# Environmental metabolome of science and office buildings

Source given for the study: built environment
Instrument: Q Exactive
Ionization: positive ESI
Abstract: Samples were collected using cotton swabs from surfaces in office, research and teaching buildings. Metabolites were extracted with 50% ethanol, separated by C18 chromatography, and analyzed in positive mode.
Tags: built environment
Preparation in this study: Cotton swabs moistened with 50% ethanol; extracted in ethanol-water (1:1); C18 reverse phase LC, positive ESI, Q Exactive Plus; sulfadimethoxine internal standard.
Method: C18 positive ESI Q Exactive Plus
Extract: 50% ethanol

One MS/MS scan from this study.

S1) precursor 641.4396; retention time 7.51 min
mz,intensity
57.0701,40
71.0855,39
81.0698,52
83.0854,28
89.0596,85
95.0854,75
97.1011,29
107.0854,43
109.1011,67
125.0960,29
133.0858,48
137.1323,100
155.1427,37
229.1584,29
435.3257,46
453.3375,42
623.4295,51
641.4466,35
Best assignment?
Best ion formula, uncertain: C39H61O7+. Another ion of the same compound would help confirm this.
